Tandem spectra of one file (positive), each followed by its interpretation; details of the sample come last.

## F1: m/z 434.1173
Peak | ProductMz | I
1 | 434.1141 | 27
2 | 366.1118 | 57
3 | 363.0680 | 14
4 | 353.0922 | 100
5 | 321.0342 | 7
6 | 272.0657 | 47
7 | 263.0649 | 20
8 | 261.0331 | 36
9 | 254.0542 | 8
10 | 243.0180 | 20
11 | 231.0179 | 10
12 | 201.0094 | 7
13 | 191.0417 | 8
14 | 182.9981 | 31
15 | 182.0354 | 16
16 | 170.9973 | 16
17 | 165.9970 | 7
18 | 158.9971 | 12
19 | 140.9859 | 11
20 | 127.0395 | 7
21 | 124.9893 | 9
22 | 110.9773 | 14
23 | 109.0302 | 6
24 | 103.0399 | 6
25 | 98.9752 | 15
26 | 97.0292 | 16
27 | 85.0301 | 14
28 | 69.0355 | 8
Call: Neutral losses: C6H10O5 to 272.0657. Low-mass fragments fit 85.0301 C4H5O2+. Observed at 0.6 min.

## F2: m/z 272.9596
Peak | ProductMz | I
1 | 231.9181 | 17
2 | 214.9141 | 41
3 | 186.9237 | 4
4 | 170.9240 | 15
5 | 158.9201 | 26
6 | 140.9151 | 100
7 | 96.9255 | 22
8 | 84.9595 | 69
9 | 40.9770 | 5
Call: Likely inorganic or metal-containing ion. Estimated probability 0.80. Observed at 0.6 min.

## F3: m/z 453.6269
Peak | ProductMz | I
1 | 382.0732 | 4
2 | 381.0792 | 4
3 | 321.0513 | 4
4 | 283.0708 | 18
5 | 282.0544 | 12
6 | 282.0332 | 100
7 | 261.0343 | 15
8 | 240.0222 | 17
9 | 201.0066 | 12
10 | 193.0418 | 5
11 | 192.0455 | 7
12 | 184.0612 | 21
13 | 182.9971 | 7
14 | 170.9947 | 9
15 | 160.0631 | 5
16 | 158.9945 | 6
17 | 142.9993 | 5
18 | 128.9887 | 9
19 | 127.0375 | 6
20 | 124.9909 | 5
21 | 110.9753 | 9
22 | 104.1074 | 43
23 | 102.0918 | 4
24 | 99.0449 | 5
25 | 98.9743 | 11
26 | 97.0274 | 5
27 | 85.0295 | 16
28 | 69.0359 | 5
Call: Low-mass fragments fit 104.1074 C5H14NO+, 85.0295 C4H5O2+. Possible markers: 104.1074 (choline). Observed at 0.7 min.

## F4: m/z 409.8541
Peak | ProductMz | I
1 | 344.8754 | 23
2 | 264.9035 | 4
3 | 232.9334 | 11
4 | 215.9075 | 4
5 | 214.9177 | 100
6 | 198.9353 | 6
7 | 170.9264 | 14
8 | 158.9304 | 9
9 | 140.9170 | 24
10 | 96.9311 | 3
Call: Likely inorganic or metal-containing ion. Estimated probability 0.80. Observed at 0.6 min.

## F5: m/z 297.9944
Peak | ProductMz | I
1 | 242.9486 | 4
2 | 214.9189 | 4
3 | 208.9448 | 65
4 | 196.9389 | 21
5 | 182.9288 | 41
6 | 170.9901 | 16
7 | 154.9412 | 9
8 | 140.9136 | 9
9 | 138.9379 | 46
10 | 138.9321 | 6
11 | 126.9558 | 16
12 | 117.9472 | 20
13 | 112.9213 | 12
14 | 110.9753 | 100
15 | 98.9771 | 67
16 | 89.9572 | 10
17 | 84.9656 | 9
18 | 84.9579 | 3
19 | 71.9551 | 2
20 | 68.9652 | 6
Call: Likely inorganic or metal-containing ion. Estimated probability 0.80. Observed at 0.6 min.

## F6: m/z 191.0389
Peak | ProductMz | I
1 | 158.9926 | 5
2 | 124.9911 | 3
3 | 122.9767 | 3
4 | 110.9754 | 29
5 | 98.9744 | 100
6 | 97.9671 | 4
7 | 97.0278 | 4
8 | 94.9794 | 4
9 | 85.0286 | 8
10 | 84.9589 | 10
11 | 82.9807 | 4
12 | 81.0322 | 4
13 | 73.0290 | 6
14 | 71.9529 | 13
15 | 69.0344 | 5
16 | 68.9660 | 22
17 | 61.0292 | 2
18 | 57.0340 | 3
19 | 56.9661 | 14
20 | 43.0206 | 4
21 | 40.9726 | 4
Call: Probably not a sample metabolite as such: calcium adduct ion, CaC6H14NOCl+. Estimated probability 0.64. Observed at 0.7 min.

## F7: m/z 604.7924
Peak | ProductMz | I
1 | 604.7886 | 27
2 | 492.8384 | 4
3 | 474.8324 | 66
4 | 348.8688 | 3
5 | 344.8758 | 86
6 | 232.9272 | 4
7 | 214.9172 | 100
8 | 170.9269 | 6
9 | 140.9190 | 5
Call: Likely inorganic or metal-containing ion. Estimated probability 0.80. Observed at 0.6 min.

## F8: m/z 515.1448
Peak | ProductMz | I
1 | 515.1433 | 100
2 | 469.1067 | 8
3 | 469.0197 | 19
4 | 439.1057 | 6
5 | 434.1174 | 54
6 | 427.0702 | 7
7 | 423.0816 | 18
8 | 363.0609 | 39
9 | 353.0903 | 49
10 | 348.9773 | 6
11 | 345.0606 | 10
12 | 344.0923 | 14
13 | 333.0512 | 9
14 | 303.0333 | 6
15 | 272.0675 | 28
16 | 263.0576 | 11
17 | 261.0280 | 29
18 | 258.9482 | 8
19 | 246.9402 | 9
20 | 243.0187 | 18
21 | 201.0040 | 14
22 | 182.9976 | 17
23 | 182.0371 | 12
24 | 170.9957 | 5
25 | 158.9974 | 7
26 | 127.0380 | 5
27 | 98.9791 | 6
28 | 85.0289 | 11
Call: Neutral losses: C2H6O to 469.1067, C6H10O5 to 353.0903. Low-mass fragments fit 85.0289 C4H5O2+. Observed at 0.6 min.

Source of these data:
Source given for the study: unidentified soil organisms
Acquired on: TripleTOF 5600
Run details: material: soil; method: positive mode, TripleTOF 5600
Project: Nitrogen deposition soil samples
